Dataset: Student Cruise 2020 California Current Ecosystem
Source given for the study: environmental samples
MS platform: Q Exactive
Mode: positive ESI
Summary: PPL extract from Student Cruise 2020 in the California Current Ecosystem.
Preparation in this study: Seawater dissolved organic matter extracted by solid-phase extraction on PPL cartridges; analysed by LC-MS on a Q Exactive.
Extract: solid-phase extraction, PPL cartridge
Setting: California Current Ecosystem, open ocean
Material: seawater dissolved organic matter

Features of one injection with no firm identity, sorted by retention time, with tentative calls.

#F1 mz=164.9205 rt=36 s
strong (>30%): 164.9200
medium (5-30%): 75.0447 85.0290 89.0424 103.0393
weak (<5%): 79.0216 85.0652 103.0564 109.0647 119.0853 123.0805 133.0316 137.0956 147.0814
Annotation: Unassigned.

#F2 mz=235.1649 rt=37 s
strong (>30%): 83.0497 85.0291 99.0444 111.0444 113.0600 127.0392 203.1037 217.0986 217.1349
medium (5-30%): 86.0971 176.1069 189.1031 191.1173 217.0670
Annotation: Ion formula probably C10H23N2O4+. This spectrum alone may not be enough to confirm it.
Assigned peaks: 127.0392 C6H7O3+ (loss of C4H16N2O); 113.0600 C6H9O2+ (loss of C4H14N2O2); 111.0444 C6H7O2+ (loss of C4H16N2O2); 99.0444 C5H7O2+ (loss of C5H16N2O2); 86.0971 C5H12N+ (loss of C5H11NO4); 85.0291 C4H5O2+ (loss of C6H18N2O2); 83.0497 C5H7O+ (loss of C5H16N2O3)
Candidates for C10H22N2O4 [M+H]+, with the chance of each: 1-(5-aminopentylamino)-3,4,5-trihydroxypentan-2-one, NCCCCCNCC(=O)C(O)C(O)CO, p=25%; not listed, p=75%

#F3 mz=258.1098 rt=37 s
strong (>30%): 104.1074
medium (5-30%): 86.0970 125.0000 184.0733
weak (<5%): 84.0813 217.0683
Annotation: Ranked ion formulas (unconfirmed): C8H21NO6P+ (score 0.72, explains 82%); C13H17NNaO3+ (score 0.08, explains 82%); C10H21KNO4+ (score 0.08, explains 71%). Under C8H21NO6P+: main product ions: 184.0733 C5H15NO4P+, 125.0000 C2H6O4P+, 104.1074 C5H14NO+, 86.0970 C5H12N+. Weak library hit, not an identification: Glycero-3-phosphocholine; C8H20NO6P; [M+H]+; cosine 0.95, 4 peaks.

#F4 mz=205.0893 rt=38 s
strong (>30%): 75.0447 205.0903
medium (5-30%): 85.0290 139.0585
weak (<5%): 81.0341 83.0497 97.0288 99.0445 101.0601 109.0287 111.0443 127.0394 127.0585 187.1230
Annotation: Ranked ion formulas (unconfirmed): C9H17O3S+ (score 0.82, explains 78%). Under C9H17O3S+: fragment formulas: 139.0585 C8H11S+, 109.0287 C6H5O2+, 101.0601 C5H9O2+, 97.0288 C5H5O2+, 85.0290 C4H5O2+, 75.0447 C3H7O2+.

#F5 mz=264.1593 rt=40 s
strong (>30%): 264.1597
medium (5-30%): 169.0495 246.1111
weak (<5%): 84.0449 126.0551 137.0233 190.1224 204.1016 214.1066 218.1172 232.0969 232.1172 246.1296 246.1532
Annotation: C15H22NO3+; most likely C15H21NO3 as [M+H]+. No structure assigned.

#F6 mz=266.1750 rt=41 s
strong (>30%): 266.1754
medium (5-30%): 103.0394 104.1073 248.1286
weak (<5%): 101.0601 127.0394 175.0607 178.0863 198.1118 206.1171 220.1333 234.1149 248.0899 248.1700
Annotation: Ion formula probably C15H24NO3+.
Assigned peaks: 266.1754 C15H24NO3+ (precursor); 220.1333 C13H18NO2+ (loss of C2H6O); 178.0863 C10H12NO2+ (loss of C5H12O); 127.0394 C6H7O3+ (loss of C9H17N); 104.1073 C5H14NO+ (loss of C10H10O2); 103.0394 C4H7O3+ (loss of C11H17N); 101.0601 C5H9O2+ (loss of C10H15NO)

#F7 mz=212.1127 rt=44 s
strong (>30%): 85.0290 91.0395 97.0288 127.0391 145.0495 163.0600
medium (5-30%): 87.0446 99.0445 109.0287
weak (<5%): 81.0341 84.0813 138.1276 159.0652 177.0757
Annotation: Tentatively Methyl beta-galactoside, COC1OC(CO)C(O)C(O)C1O or a related isomer (C7H14O6, [M+NH4]+). Class: Organooxygen compounds.
Assigned peaks: 163.0600 C6H11O5+ (loss of CH7NO); 159.0652 C7H11O4+ (loss of 2 H2O + NH3); 145.0495 C6H9O4+ (loss of CH9NO2); 127.0391 C6H7O3+ (loss of CH11NO3); 109.0287 C6H5O2+ (loss of CH13NO4); 99.0445 C5H7O2+ (loss of C2H11NO4); 97.0288 C5H5O2+ (loss of C2H13NO4); 91.0395 C3H7O3+ (loss of C4H11NO3); 87.0446 C4H7O2+ (loss of C3H11NO4); 85.0290 C4H5O2+ (loss of C3H13NO4)
Candidates for C7H14O6 [M+NH4]+, with the chance of each: Methyl beta-galactoside, COC1OC(CO)C(O)C(O)C1O, p=51%; 1-(5-hydroxy-4-methoxy-1,3-dioxan-2-yl)ethane-1,2-diol, COC1OC(C(O)CO)OCC1O, p=11%; not listed, p=38%

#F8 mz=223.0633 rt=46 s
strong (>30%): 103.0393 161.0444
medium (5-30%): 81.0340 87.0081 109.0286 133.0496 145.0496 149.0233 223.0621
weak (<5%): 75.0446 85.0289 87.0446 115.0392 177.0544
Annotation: Small ions: 103.0393 C4H7O3+, 87.0081 C3H3O3+, 81.0340 C5H5O+.

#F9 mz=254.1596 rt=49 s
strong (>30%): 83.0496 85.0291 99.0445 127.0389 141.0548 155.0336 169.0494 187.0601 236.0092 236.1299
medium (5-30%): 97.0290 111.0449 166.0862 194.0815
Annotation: Ion formula probably C10H24NO6+. This spectrum alone may not be enough to confirm it.
Assigned peaks: 166.0862 C9H12NO2+ (loss of CH12O4); 141.0548 C7H9O3+ (loss of C3H15NO3); 127.0389 C6H7O3+ (loss of C4H17NO3); 111.0449 C6H7O2+ (loss of C4H17NO4); 99.0445 C5H7O2+ (loss of C5H17NO4); 97.0290 C5H5O2+ (loss of C5H19NO4); 85.0291 C4H5O2+ (loss of C6H19NO4); 83.0496 C5H7O+ (loss of C5H17NO5)

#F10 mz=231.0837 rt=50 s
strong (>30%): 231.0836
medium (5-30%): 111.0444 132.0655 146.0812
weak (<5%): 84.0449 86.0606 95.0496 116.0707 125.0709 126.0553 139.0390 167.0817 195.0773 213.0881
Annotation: Small ions: 167.0817 C8H11N2O2+, 126.0553 C6H8NO2+, 125.0709 C6H9N2O+, 95.0496 C6H7O+.

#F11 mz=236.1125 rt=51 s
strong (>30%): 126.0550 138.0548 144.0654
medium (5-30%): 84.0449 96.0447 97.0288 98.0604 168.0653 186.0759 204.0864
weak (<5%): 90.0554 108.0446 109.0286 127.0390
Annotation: Likely Methyl 2-acetamido-2-deoxy-glucopyranoside, COC1OC(CO)C(O)C(O)C1NC(C)=O or a close isomer (C9H17NO6, [M+H]+).
Assigned peaks: 204.0864 C8H14NO5+ (loss of CH4O); 186.0759 C8H12NO4+ (loss of CH6O2); 168.0653 C8H10NO3+ (loss of CH8O3); 144.0654 C6H10NO3+ (loss of C3H8O3); 138.0548 C7H8NO2+ (loss of C2H10O4); 126.0550 C6H8NO2+ (loss of C3H10O4); 98.0604 C5H8NO+ (loss of C4H10O5); 97.0288 C5H5O2+ (loss of C4H13NO4); 96.0447 C5H6NO+ (loss of C4H12O5); 84.0449 C4H6NO+ (loss of C5H12O5)

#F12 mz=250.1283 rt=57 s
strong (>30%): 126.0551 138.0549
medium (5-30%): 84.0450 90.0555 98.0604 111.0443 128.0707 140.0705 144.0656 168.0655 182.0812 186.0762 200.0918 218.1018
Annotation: Tentatively COC1OC(CO)C(OC)C(O)C1NC(C)=O or a related isomer (C10H19NO6, [M+H]+). Class: Organooxygen compounds.
Assigned peaks: 200.0918 C9H14NO4+ (loss of CH6O2); 186.0762 C8H12NO4+ (loss of C2H8O2); 182.0812 C9H12NO3+ (loss of CH8O3); 168.0655 C8H10NO3+ (loss of C2H10O3); 144.0656 C6H10NO3+ (loss of C4H10O3); 140.0705 C7H10NO2+ (loss of C3H10O4); 138.0549 C7H8NO2+ (loss of C3H12O4); 128.0707 C6H10NO2+ (loss of C4H10O4); 126.0551 C6H8NO2+ (loss of C4H12O4); 111.0443 C6H7O2+ (loss of C4H13NO4); 98.0604 C5H8NO+ (loss of C5H12O5); 90.0555 C3H8NO2+ (loss of C7H12O4); 84.0450 C4H6NO+ (loss of C6H14O5)

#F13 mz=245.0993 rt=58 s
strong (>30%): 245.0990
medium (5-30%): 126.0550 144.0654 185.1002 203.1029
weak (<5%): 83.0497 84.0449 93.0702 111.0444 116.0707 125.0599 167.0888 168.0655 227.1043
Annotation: Small ions: 126.0550 C6H8NO2+, 116.0707 C5H10NO2+, 93.0702 C7H9+, 83.0497 C5H7O+.

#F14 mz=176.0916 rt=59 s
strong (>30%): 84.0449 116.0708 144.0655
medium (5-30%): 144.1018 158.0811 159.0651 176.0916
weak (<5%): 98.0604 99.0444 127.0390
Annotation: Tentatively dimethyl 2-aminopentanedioate, COC(=O)CCC(N)C(=O)OC (C7H13NO4, [M+H]+). Class: Carboxylic acids and derivatives.
Assigned peaks: 176.0916 C7H14NO4+ (precursor); 159.0651 C7H11O4+ (loss of NH3); 158.0811 C7H12NO3+ (loss of H2O); 144.0655 C6H10NO3+ (loss of CH4O); 116.0708 C5H10NO2+ (loss of C2H4O2); 98.0604 C5H8NO+ (loss of C2H6O3); 84.0449 C4H6NO+ (loss of C3H8O3)
Candidates for C7H13NO4 [M+H]+, with the chance of each: dimethyl 2-aminopentanedioate, COC(=O)CCC(N)C(=O)OC, p=70%; not listed, p=30%

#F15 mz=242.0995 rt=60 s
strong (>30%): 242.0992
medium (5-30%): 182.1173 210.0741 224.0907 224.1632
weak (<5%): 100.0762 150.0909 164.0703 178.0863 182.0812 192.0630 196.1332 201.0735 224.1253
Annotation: Ion formula probably C9H17NNaO5+. This scan alone may not settle the call.
Assigned peaks: 242.0992 C9H17NNaO5+ (precursor); 224.0907 C9H15NNaO4+ (loss of H2O); 210.0741 C8H13NNaO4+ (loss of CH4O); 201.0735 C7H14NaO5+ (loss of C2H3N); 182.0812 C9H12NO3+ (loss of H5NaO2); 164.0703 C9H10NO2+ (loss of H7NaO3); 150.0909 C9H12NO+ (loss of H5NaO4); 100.0762 C5H10NO+ (loss of C4H7NaO4)

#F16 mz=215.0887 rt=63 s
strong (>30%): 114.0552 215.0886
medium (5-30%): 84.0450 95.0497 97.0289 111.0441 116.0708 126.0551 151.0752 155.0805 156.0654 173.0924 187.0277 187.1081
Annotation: Small ions: 173.0924 C7H13N2O3+.

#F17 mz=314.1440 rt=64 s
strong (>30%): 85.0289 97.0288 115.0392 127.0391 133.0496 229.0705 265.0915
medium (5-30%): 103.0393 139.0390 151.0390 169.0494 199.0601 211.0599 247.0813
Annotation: Tentatively COC(=O)C1(OC)CC(O)C(O)C(C(O)C(O)CO)O1 or a related isomer (C11H20O9, [M+NH4]+).
Assigned peaks: 247.0813 C10H15O7+ (loss of CH9NO2); 229.0705 C10H13O6+ (loss of CH11NO3); 211.0599 C10H11O5+ (loss of CH13NO4); 199.0601 C9H11O5+ (loss of C2H13NO4); 169.0494 C8H9O4+ (loss of C3H15NO5); 151.0390 C8H7O3+ (loss of C3H17NO6); 139.0390 C7H7O3+ (loss of C4H17NO6); 133.0496 C5H9O4+ (loss of C6H15NO5); 127.0391 C6H7O3+ (loss of C5H17NO6); 115.0392 C5H7O3+ (loss of C6H17NO6); 103.0393 C4H7O3+; 97.0288 C5H5O2+; 85.0289 C4H5O2+
Candidates for C11H20O9 [M+NH4]+, with the chance of each: COC(=O)C1(OC)CC(O)C(O)C(C(O)C(O)CO)O1, p=20%; not listed, p=80%

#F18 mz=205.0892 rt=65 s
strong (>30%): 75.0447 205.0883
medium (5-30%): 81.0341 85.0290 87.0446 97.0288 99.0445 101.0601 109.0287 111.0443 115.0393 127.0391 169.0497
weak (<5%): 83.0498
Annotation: Ranked ion formulas (unconfirmed): C9H17O3S+ (score 0.81, explains 89%). Under C9H17O3S+: assigned ions: 127.0391 C6H7O3+, 115.0393 C5H7O3+, 111.0443 C6H7O2+, 109.0287 C6H5O2+, 101.0601 C5H9O2+, 99.0445 C5H7O2+, 97.0288 C5H5O2+, 87.0446 C4H7O2+, 85.0290 C4H5O2+, 83.0498 C5H7O+, 81.0341 C5H5O+, 75.0447 C3H7O2+.

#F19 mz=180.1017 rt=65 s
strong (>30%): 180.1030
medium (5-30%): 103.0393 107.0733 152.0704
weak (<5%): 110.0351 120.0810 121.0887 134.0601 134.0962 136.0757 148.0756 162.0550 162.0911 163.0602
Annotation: C10H14NO2+; most likely C10H13NO2 as [M+H]+. No structure assigned.
Assigned peaks: 180.1030 C10H14NO2+ (precursor); 162.0911 C10H12NO+ (loss of H2O); 152.0704 C8H10NO2+ (loss of C2H4); 148.0756 C9H10NO+ (loss of CH4O); 136.0757 C8H10NO+ (loss of C2H4O); 134.0962 C9H12N+ (loss of CH2O2); 134.0601 C8H8NO+ (loss of C2H6O); 121.0887 C8H11N+•; 120.0810 C8H10N+ (loss of C2H4O2); 107.0733 C7H9N+•

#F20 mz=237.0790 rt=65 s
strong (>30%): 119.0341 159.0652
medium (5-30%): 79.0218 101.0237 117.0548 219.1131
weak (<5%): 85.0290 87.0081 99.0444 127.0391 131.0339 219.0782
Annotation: Ranked ion formulas (unconfirmed): C9H17O5S+ (score 0.85, explains 76%). Top candidate: [M+H]+ of C9H16O5S. Under C9H17O5S+: fragments: 159.0652 C7H11O4+, 127.0391 C6H7O3+, 119.0341 C4H7O4+, 117.0548 C5H9O3+, 101.0237 C4H5O3+, 79.0218 C2H7OS+.

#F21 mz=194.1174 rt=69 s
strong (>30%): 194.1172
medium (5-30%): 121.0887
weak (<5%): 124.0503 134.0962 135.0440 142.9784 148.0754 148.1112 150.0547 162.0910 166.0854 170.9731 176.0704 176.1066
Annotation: The ion is C11H16NO2+. This scan alone may not settle the call.
Assigned peaks: 194.1172 C11H16NO2+ (precursor); 176.1066 C11H14NO+ (loss of H2O); 162.0910 C10H12NO+ (loss of CH4O); 150.0547 C8H8NO2+ (loss of C3H8); 148.0754 C9H10NO+ (loss of C2H6O); 135.0440 C8H7O2+ (loss of C3H9N); 134.0962 C9H12N+ (loss of C2H4O2); 121.0887 C8H11N+•

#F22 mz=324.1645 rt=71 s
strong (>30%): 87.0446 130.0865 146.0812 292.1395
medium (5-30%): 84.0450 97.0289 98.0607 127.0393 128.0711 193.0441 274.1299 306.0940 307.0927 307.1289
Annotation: Ion formula probably C13H26NO8+. This scan alone may not settle the call.
Assigned peaks: 292.1395 C12H22NO7+ (loss of CH4O); 274.1299 C12H20NO6+ (loss of CH6O2); 146.0812 C6H12NO3+ (loss of C7H14O5); 130.0865 C6H12NO2+ (loss of C7H14O6); 128.0711 C6H10NO2+ (loss of C7H16O6); 127.0393 C6H7O3+ (loss of C7H19NO5); 98.0607 C5H8NO+; 97.0289 C5H5O2+; 87.0446 C4H7O2+; 84.0450 C4H6NO+

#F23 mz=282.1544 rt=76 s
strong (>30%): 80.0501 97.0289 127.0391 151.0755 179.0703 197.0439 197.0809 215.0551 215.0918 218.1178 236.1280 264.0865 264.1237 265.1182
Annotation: Ion formula probably C11H24NO7+. This scan alone may not settle the call.
Assigned peaks: 215.0918 C10H15O5+ (loss of CH9NO2); 197.0809 C10H13O4+ (loss of CH11NO3); 179.0703 C10H11O3+ (loss of CH13NO4); 151.0755 C9H11O2+ (loss of C2H13NO5); 127.0391 C6H7O3+ (loss of C5H17NO4); 97.0289 C5H5O2+ (loss of C6H19NO5)

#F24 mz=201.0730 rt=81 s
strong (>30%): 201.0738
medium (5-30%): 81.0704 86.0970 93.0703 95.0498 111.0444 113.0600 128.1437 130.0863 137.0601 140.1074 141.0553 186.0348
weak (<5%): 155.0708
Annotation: No confident match or formula.

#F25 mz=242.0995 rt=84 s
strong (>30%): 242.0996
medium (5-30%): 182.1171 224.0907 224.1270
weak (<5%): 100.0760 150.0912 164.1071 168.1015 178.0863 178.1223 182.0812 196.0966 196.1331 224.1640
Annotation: Ion formula probably C9H17NNaO5+. This scan alone may not settle the call.

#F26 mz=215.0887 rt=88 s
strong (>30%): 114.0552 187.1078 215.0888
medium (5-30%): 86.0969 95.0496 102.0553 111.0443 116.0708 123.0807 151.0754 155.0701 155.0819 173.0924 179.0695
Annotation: Small ions: 173.0924 C7H13N2O3+, 155.0819 C7H11N2O2+.

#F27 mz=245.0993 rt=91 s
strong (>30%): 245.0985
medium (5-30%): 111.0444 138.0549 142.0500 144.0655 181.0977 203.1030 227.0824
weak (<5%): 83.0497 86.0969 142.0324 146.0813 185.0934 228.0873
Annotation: Small ions: 138.0549 C7H8NO2+, 83.0497 C5H7O+.

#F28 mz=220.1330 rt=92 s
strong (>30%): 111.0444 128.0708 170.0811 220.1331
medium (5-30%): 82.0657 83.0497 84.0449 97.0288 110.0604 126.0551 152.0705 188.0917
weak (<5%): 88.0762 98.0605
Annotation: C13H18NO2+; most likely C13H17NO2 as [M+H]+. No structure assigned.
Assigned peaks: 220.1331 C13H18NO2+ (precursor); 152.0705 C8H10NO2+ (loss of C5H8); 128.0708 C6H10NO2+ (loss of C7H8); 126.0551 C6H8NO2+ (loss of C7H10); 111.0444 C6H7O2+ (loss of C7H11N); 110.0604 C6H8NO+ (loss of C7H10O); 98.0605 C5H8NO+ (loss of C8H10O); 97.0288 C5H5O2+ (loss of C8H13N); 88.0762 C4H10NO+ (loss of C9H8O); 84.0449 C4H6NO+ (loss of C9H12O); 83.0497 C5H7O+ (loss of C8H11NO); 82.0657 C5H8N+ (loss of C8H10O2)

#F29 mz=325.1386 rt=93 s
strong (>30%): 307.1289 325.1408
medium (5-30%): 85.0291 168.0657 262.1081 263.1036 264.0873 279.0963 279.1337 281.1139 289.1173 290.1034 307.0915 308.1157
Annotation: Ion formula probably C15H21N2O6+. This scan alone may not settle the call.
Assigned peaks: 325.1408 C15H21N2O6+ (precursor); 307.1289 C15H19N2O5+ (loss of H2O); 290.1034 C15H16NO5+ (loss of H2O + NH3); 281.1139 C13H17N2O5+ (loss of C2H4O); 279.1337 C14H19N2O4+ (loss of CH2O2); 264.0873 C13H14NO5+ (loss of C2H7NO); 263.1036 C13H15N2O4+ (loss of C2H6O2); 262.1081 C14H16NO4+ (loss of CH5NO2); 168.0657 C8H10NO3+ (loss of C7H11NO3); 85.0291 C4H5O2+
